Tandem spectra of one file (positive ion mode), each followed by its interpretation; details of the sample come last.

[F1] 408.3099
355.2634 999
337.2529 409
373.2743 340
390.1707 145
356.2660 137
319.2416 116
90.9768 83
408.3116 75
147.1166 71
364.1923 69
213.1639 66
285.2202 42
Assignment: Likely 7alpha-hydroxy-3-oxo-5beta-cholan-24-oate, CC(CCC(=O)O)C1CCC2C3C(O)CC4CC(=O)CCC4(C)C3CCC12C or a close isomer (C24H38O4, [M+NH4]+). Class: Steroids and steroid derivatives. Confidence 0.82. Retention 5.8 min.
Peak formulas, by exact mass: 408.3116: C24H42NO4+ precursor | 373.2743: C24H37O3+ loss of H2O + NH3 | 355.2634: C24H35O2+ loss of 2 H2O + NH3 | 337.2529: C24H33O+ loss of H9NO3 | 319.2416: C24H31+ loss of H11NO4 | 213.1639: C16H21+ | 147.1166: C11H15+
Chance of each structure for C24H38O4 [M+NH4]+: 0.28 12alpha-hydroxy-3-oxo-5beta-cholan-24-oate, CC(CCC(=O)O)C1CCC2C3CCC4CC(=O)CCC4(C)C3CC(O)C12C | 0.21 7alpha-hydroxy-3-oxo-5beta-cholan-24-oate, CC(CCC(=O)O)C1CCC2C3C(O)CC4CC(=O)CCC4(C)C3CCC12C | 0.03 CC(CCC(=O)O)C1CCC2C3CC(=O)C4CC(O)CCC4(C)C3CCC12C | 0.48 none of these

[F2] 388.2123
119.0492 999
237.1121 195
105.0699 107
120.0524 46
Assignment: Ion C22H30NO5+, likely [M+NH4]+ of C22H26O5; structure open. Confidence 0.83. Retention 5.8 min.
Peak formulas, by exact mass: 237.1121: C13H17O4+ | 119.0492: C8H7O+ | 105.0699: C8H9+

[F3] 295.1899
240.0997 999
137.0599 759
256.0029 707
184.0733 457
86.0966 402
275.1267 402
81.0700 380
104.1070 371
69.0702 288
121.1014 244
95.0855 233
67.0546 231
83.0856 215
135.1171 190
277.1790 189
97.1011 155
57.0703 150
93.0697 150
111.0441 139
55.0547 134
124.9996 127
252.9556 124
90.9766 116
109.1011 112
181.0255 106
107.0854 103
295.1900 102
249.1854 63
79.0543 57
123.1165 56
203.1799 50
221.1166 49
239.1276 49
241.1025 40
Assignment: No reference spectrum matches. No confident formula. Neutral losses: H2O to 277.1790. Small ions: 137.0599 C8H9O2+, 135.1171 C10H15+, 123.1165 C9H15+, 121.1014 C9H13+, 111.0441 C6H7O2+, 109.1011 C8H13+, 107.0854 C8H11+, 104.1070 C5H14NO+, 97.1011 C7H13+, 95.0855 C7H11+, 93.0697 C7H9+, 86.0966 C5H12N+, 83.0856 C6H11+, 81.0700 C6H9+, 79.0543 C6H7+, 69.0702 C5H9+, 67.0546 C5H7+, 57.0703 C4H9+, 55.0547 C4H7+. Often a marker: 104.1070 (choline); isomers are possible. Retention 5.8 min.

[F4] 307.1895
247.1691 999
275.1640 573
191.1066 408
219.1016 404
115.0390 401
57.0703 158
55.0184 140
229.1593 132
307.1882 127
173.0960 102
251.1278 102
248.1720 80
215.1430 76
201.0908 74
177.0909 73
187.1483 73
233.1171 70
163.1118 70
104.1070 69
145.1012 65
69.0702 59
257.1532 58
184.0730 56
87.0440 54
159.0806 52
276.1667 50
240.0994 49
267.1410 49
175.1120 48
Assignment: Best ion formula, uncertain: C18H27O4+. This scan alone may not settle the call. Confidence 0.84. Retention 5.8 min.
Peak formulas, by exact mass: 307.1882: C18H27O4+ precursor | 275.1640: C17H23O3+ loss of CH4O | 257.1532: C17H21O2+ loss of CH6O2 | 251.1278: C14H19O4+ loss of C4H8 | 247.1691: C16H23O2+ loss of C2H4O2 | 233.1171: C14H17O3+ loss of C4H10O | 229.1593: C16H21O+ loss of C2H6O3 | 219.1016: C13H15O3+ loss of C5H12O | 215.1430: C15H19O+ loss of C3H8O3 | 191.1066: C12H15O2+ | 187.1483: C14H19+ | 177.0909: C11H13O2+ | 175.1120: C12H15O+ | 173.0960: C12H13O+ | 163.1118: C11H15O+ | 159.0806: C11H11O+ | 145.1012: C11H13+ | 115.0390: C5H7O3+ | 87.0440: C4H7O2+ | 69.0702: C5H9+ | 57.0703: C4H9+ | 55.0184: C3H3O+

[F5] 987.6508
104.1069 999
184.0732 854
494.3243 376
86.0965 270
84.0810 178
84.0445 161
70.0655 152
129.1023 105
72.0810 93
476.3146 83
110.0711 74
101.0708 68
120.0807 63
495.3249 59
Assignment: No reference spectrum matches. No confident formula. Small ions: 129.1023 C6H13N2O+, 120.0807 C8H10N+, 110.0711 C5H8N3+, 104.1069 C5H14NO+, 101.0708 C4H9N2O+, 86.0965 C5H12N+, 84.0810 C5H10N+, 84.0445 C4H6NO+, 72.0810 C4H10N+, 70.0655 C4H8N+. Often a marker: 104.1069 (choline), 84.0810 (lysine or pipecolate immonium), 84.0445 (glutamate or glutamine fragment); isomers are possible. Retention 5.9 min.

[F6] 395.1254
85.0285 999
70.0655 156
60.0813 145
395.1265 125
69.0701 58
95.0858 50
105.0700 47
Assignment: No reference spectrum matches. No confident formula. Small ions: 95.0858 C7H11+, 85.0285 C4H5O2+, 70.0655 C4H8N+, 69.0701 C5H9+, 60.0813 C3H10N+. Often a marker: 85.0285 (the acylcarnitine marker), 70.0655 (proline immonium); isomers are possible. Retention 5.9 min.

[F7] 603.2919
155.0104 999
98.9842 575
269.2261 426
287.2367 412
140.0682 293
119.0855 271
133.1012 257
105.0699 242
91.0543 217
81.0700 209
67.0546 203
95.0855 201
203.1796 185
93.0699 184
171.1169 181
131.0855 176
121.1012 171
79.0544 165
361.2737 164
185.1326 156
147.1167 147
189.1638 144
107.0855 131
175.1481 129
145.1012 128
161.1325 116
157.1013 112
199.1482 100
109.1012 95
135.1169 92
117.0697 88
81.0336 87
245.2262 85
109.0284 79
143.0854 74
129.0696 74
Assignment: Best ion formula, uncertain: C29H48O11P+. Confidence 0.69. Retention 5.9 min.
Peak formulas, by exact mass: 361.2737: C23H37O3+ | 287.2367: C20H31O+ | 269.2261: C20H29+ | 245.2262: C18H29+ | 203.1796: C15H23+ | 199.1482: C15H19+ | 189.1638: C14H21+ | 185.1326: C14H17+ | 175.1481: C13H19+ | 171.1169: C13H15+ | 161.1325: C12H17+ | 157.1013: C12H13+ | 155.0104: C3H8O5P+ | 147.1167: C11H15+ | 145.1012: C11H13+ | 143.0854: C11H11+ | 135.1169: C10H15+ | 133.1012: C10H13+ | 131.0855: C10H11+ | 129.0696: C10H9+ | 121.1012: C9H13+ | 119.0855: C9H11+ | 117.0697: C9H9+ | 109.1012: C8H13+ | 109.0284: C6H5O2+ | 107.0855: C8H11+ | 105.0699: C8H9+ | 98.9842: H4O4P+ | 95.0855: C7H11+ | 93.0699: C7H9+ | 91.0543: C7H7+ | 81.0700: C6H9+ | 81.0336: C5H5O+ | 79.0544: C6H7+ | 67.0546: C5H7+

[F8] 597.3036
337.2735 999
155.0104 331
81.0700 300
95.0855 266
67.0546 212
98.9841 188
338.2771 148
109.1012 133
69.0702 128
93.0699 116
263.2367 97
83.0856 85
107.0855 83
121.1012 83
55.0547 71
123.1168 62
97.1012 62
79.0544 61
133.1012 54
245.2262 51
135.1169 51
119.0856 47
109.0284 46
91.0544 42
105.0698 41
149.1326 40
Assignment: Tentatively the lipid LPI 18:2 (C27H49O12P, [M+H]+). Confidence 0.63. Retention 5.9 min.
Peak formulas, by exact mass: 337.2735: C21H37O3+ | 263.2367: C18H31O+ | 245.2262: C18H29+ | 155.0104: C3H8O5P+ | 149.1326: C11H17+ | 135.1169: C10H15+ | 133.1012: C10H13+ | 123.1168: C9H15+ | 121.1012: C9H13+ | 119.0856: C9H11+ | 109.1012: C8H13+ | 109.0284: C6H5O2+ | 107.0855: C8H11+ | 105.0698: C8H9+ | 98.9841: H4O4P+ | 97.1012: C7H13+ | 95.0855: C7H11+ | 93.0699: C7H9+ | 91.0544: C7H7+ | 83.0856: C6H11+ | 81.0700: C6H9+ | 79.0544: C6H7+ | 69.0702: C5H9+ | 67.0546: C5H7+ | 55.0547: C4H7+

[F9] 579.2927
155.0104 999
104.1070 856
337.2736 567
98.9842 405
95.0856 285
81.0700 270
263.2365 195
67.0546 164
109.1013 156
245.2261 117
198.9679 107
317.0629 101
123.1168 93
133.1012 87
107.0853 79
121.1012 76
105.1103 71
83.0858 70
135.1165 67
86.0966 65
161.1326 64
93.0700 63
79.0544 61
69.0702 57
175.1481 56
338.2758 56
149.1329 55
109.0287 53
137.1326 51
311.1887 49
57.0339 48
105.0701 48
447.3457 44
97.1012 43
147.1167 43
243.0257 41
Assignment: Tentatively the lipid LPI 18:2 (C27H49O12P, [M+H-H2O]+). Confidence 0.56. Retention 5.9 min.
Peak formulas, by exact mass: 337.2736: C21H37O3+ | 317.0629: C9H18O10P+ | 263.2365: C18H31O+ | 245.2261: C18H29+ | 243.0257: C6H12O8P+ | 175.1481: C13H19+ | 161.1326: C12H17+ | 155.0104: C3H8O5P+ | 149.1329: C11H17+ | 147.1167: C11H15+ | 137.1326: C10H17+ | 135.1165: C10H15+ | 133.1012: C10H13+ | 123.1168: C9H15+ | 121.1012: C9H13+ | 109.1013: C8H13+ | 109.0287: C6H5O2+ | 107.0853: C8H11+ | 105.0701: C8H9+ | 98.9842: H4O4P+ | 97.1012: C7H13+ | 95.0856: C7H11+ | 93.0700: C7H9+ | 83.0858: C6H11+ | 81.0700: C6H9+ | 79.0544: C6H7+ | 69.0702: C5H9+ | 67.0546: C5H7+ | 57.0339: C3H5O+

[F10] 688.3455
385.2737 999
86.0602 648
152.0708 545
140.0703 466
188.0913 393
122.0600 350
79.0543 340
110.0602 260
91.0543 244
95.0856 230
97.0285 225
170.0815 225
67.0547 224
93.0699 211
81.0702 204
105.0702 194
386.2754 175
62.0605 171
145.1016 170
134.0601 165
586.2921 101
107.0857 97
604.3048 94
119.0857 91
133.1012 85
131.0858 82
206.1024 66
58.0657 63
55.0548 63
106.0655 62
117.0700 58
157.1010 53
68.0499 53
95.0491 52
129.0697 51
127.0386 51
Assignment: [M+H]+ of C33H54NO12P; a weak lead is CCC=CCC=CCC=CCC=CCC=CCC=CCCC(=O)OC(CO)COP(=O)(O)OCCNCC1(O)OCC(O)C(O)C1O or something close to it. Confidence 0.51. Retention 5.9 min.
Peak formulas, by exact mass: 604.3048: C32H47NO8P+ loss of CH8O4 | 586.2921: C32H45NO7P+ | 385.2737: C25H37O3+ | 206.1024: C8H16NO5+ | 188.0913: C8H14NO4+ | 170.0815: C8H12NO3+ | 157.1010: C12H13+ | 152.0708: C8H10NO2+ | 145.1016: C11H13+ | 140.0703: C7H10NO2+ | 134.0601: C8H8NO+ | 133.1012: C10H13+ | 131.0858: C10H11+ | 129.0697: C10H9+ | 127.0386: C6H7O3+ | 122.0600: C7H8NO+ | 119.0857: C9H11+ | 117.0700: C9H9+ | 110.0602: C6H8NO+ | 107.0857: C8H11+ | 106.0655: C7H8N+ | 105.0702: C8H9+ | 97.0285: C5H5O2+ | 95.0856: C7H11+ | 95.0491: C6H7O+ | 93.0699: C7H9+ | 91.0543: C7H7+ | 86.0602: C4H8NO+ | 81.0702: C6H9+ | 79.0543: C6H7+ | 68.0499: C4H6N+ | 67.0547: C5H7+ | 62.0605: C2H8NO+ | 58.0657: C3H8N+ | 55.0548: C4H7+
Chance of each structure for C33H54NO12P [M+H]+: 0.30 CCC=CCC=CCC=CCC=CCC=CCC=CCCC(=O)OCC(O)COP(=O)(O)OCCNCC1(O)OCC(O)C(O)C1O | 0.29 CCC=CCC=CCC=CCC=CCC=CCC=CCCC(=O)OC(CO)COP(=O)(O)OCCNCC1(O)OCC(O)C(O)C1O | 0.41 none of these

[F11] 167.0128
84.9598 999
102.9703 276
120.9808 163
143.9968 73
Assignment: Reads as inorganic or metal-containing ion. Confidence 0.80. Retention 5.9 min.

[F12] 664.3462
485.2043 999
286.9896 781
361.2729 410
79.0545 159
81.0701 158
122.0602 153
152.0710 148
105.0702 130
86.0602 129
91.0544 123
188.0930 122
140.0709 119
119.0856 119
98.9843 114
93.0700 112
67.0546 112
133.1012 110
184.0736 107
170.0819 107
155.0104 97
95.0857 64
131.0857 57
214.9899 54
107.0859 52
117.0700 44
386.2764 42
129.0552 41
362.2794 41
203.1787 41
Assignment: Best ion formula, uncertain: C31H55NO12P+. This scan alone may not settle the call. Confidence 0.72. Retention 5.9 min.
Peak formulas, by exact mass: 361.2729: C23H37O3+ | 203.1787: C15H23+ | 184.0736: C5H15NO4P+ | 170.0819: C8H12NO3+ | 155.0104: C3H8O5P+ | 152.0710: C8H10NO2+ | 140.0709: C7H10NO2+ | 133.1012: C10H13+ | 131.0857: C10H11+ | 129.0552: C6H9O3+ | 122.0602: C7H8NO+ | 119.0856: C9H11+ | 117.0700: C9H9+ | 107.0859: C8H11+ | 105.0702: C8H9+ | 98.9843: H4O4P+ | 95.0857: C7H11+ | 93.0700: C7H9+ | 91.0544: C7H7+ | 86.0602: C4H8NO+ | 81.0701: C6H9+ | 79.0545: C6H7+ | 67.0546: C5H7+

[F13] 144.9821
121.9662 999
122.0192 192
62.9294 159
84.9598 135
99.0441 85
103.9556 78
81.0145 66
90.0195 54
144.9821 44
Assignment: Reads as inorganic or metal-containing ion. Confidence 0.80. Retention 5.9 min.

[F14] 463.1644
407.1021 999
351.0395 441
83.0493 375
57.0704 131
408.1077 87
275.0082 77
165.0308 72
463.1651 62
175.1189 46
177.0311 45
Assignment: Ion C20H33O8P2+, likely [M+H]+ of C20H32O8P2; structure open. Confidence 0.75. Retention 5.9 min.
Peak formulas, by exact mass: 463.1651: C20H33O8P2+ precursor | 407.1021: C16H25O8P2+ loss of C4H8 | 351.0395: C12H17O8P2+ | 275.0082: C6H13O8P2+ | 177.0311: C6H10O4P+ | 165.0308: C5H10O4P+ | 83.0493: C5H7O+ | 57.0704: C4H9+
Chance of each structure for C20H32O8P2 [M+H]+: 0.16 COP1(=O)OCC2(CO1)COP(=O)(Oc1ccc(C(C)(C)C)cc1C(C)(C)C)OC2 (in silico) | 0.84 none of these

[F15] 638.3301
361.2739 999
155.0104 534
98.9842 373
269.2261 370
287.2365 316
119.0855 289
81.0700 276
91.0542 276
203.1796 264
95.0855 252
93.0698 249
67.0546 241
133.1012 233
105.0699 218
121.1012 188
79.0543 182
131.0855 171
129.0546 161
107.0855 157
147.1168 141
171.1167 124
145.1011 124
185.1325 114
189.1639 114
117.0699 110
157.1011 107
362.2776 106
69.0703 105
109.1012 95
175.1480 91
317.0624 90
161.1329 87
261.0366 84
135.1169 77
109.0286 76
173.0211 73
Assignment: Tentatively the lipid LPI 20:4 (C29H49O12P, [M+NH4]+). Confidence 0.57. Retention 5.9 min.
Peak formulas, by exact mass: 361.2739: C23H37O3+ | 317.0624: C9H18O10P+ | 287.2365: C20H31O+ | 269.2261: C20H29+ | 261.0366: C6H14O9P+ | 203.1796: C15H23+ | 189.1639: C14H21+ | 185.1325: C14H17+ | 175.1480: C13H19+ | 173.0211: C3H10O6P+ | 171.1167: C13H15+ | 161.1329: C12H17+ | 157.1011: C12H13+ | 155.0104: C3H8O5P+ | 147.1168: C11H15+ | 145.1011: C11H13+ | 135.1169: C10H15+ | 133.1012: C10H13+ | 131.0855: C10H11+ | 129.0546: C6H9O3+ | 121.1012: C9H13+ | 119.0855: C9H11+ | 117.0699: C9H9+ | 109.1012: C8H13+ | 109.0286: C6H5O2+ | 107.0855: C8H11+ | 105.0699: C8H9+ | 98.9842: H4O4P+ | 95.0855: C7H11+ | 93.0698: C7H9+ | 91.0542: C7H7+ | 81.0700: C6H9+ | 79.0543: C6H7+ | 69.0703: C5H9+ | 67.0546: C5H7+

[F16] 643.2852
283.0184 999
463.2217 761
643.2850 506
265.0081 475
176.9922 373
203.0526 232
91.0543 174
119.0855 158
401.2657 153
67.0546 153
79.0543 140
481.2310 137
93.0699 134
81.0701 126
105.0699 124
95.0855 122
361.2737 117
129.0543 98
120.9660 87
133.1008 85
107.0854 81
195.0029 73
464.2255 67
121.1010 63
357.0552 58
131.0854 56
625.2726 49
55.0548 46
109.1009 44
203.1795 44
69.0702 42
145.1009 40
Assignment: Tentatively the lipid LPI 20:4 (C29H49O12P, [M+Na]+). Confidence 0.50. Retention 5.9 min.
Peak formulas, by exact mass: 643.2850: C29H49NaO12P+ precursor | 625.2726: C29H47NaO11P+ loss of H2O | 481.2310: C23H39NaO7P+ | 463.2217: C23H37NaO6P+ | 361.2737: C23H37O3+ | 357.0552: C9H19NaO11P+ | 283.0184: C6H13NaO9P+ | 265.0081: C6H11NaO8P+ | 203.1795: C15H23+ | 203.0526: C6H12NaO6+ | 195.0029: C3H9NaO6P+ | 176.9922: C3H7NaO5P+ | 145.1009: C11H13+ | 133.1008: C10H13+ | 131.0854: C10H11+ | 129.0543: C6H9O3+ | 121.1010: C9H13+ | 119.0855: C9H11+ | 109.1009: C8H13+ | 107.0854: C8H11+ | 105.0699: C8H9+ | 95.0855: C7H11+ | 93.0699: C7H9+ | 91.0543: C7H7+ | 81.0701: C6H9+ | 79.0543: C6H7+ | 69.0702: C5H9+ | 67.0546: C5H7+ | 55.0548: C4H7+
